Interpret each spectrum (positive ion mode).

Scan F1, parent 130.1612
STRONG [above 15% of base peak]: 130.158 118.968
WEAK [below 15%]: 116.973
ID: Best ion formula, uncertain: C8H20N+. It comes off at 464 s.

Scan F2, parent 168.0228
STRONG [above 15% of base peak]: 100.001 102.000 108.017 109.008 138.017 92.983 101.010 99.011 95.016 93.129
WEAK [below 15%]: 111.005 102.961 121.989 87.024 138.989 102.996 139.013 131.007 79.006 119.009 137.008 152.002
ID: Probably not a sample metabolite as such: magnesium adduct ion, MgC5H8N2OS+. It comes off at 109 s.

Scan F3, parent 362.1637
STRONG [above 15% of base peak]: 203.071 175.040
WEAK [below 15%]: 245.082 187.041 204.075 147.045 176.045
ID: Likely Lasepitin, CC=C(C)C(=O)OC1c2c(ccc3ccc(=O)oc23)OC(C)(C)C1O or a close isomer (C19H20O6, [M+NH4]+). Likely class: Coumarins and derivatives. It comes off at 197 s.
Chance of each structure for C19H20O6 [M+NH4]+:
- Lasepitin, CC=C(C)C(=O)OC1c2c(ccc3ccc(=O)oc23)OC(C)(C)C1O (0.39)
- CC(C)=CC(=O)OC1c2c(ccc3ccc(=O)oc23)OC(C)(C)C1O (0.11)
- Isolaserpitin, CC=C(C)C(=O)OC1C(O)c2c(ccc3ccc(=O)oc23)OC1(C)C (0.09)
- something else (0.41)
Peak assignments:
- 147.045 = C9H7O2+
- 175.040 = C10H7O3+
- 187.041 = C11H7O3+
- 203.071 = C12H11O3+
- 245.082 = C14H13O4+

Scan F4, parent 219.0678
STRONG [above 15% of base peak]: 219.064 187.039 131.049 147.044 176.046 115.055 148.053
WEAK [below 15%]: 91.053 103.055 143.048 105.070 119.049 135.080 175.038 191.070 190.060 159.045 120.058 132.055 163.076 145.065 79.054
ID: Ion C12H11O4+, likely [M+H]+ of C12H10O4; structure open. It comes off at 177 s.
Chance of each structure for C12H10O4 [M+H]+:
- 9-methoxy-4,9-dihydrofuro[3,2-g]chromen-7-one, COC1c2occc2Cc2ccc(=O)oc21 (0.07)
- 4-methoxy-9,9a-dihydrofuro[3,2-g]chromen-7-one, COC1=C2C=COC2Cc2oc(=O)ccc21 (0.04)
- something else (0.89)
Peak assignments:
- 79.054 = C6H7+
- 91.053 = C7H7+
- 103.055 = C8H7+
- 105.070 = C8H9+
- 115.055 = C9H7+
- 119.049 = C8H7O+
- 131.049 = C9H7O+
- 135.080 = C9H11O+
- 143.048 = C10H7O+
- 145.065 = C10H9O+
- 147.044 = C9H7O2+
- 159.045 = C10H7O2+
- 163.076 = C10H11O2+
- 175.038 = C10H7O3+
- 187.039 = C11H7O3+
- 191.070 = C11H11O3+
- 219.064 = precursor

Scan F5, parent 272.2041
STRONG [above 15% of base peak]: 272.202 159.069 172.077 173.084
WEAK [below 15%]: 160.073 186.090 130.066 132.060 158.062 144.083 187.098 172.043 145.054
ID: Likely 2-Nonylquinolin-4(1h)-One, CCCCCCCCCc1cc(=O)c2ccccc2[nH]1 (C18H25NO, [M+H]+). Likely class: Quinolines and derivatives. It comes off at 215 s.
Chance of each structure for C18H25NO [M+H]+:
- 2-Nonylquinolin-4(1h)-One, CCCCCCCCCc1cc(=O)c2ccccc2[nH]1 (0.73)
- something else (0.27)
Peak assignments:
- 130.066 = C9H8N+
- 172.077 = C11H10NO+ (piece *CCc1cc(=O)c2ccccc2[nH]1)
- 186.090 = C12H12NO+ (piece *CCCc1cc(=O)c2ccccc2[nH]1)
- 272.202 = precursor

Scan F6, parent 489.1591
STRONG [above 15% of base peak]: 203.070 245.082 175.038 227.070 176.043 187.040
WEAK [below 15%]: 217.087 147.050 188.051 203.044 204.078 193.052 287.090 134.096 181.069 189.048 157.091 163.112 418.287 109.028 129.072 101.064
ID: Best ion formula, uncertain: C28H25O8+. This ion alone may not settle the call. It comes off at 202 s.
Peak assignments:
- 109.028 = C6H5O2+
- 129.072 = C10H9+
- 163.112 = C11H15O+
- 175.038 = C10H7O3+
- 181.069 = C6H13O6+
- 187.040 = C11H7O3+
- 203.070 = C12H11O3+
- 217.087 = C13H13O3+
- 227.070 = C14H11O3+
- 245.082 = C14H13O4+
- 287.090 = C16H15O5+

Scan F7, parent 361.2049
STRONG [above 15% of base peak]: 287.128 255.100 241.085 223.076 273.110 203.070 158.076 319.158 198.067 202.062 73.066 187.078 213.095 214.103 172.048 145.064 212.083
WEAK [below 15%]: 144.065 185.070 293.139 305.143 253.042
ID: Best ion formula, uncertain: C21H29O5+. It comes off at 223 s.

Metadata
Instrument: Maxis II HD Bruker q-TOF
This injection: run type: standard; material: 1-(2,4,6-trihydroxyphenyl)ethanone
Dataset: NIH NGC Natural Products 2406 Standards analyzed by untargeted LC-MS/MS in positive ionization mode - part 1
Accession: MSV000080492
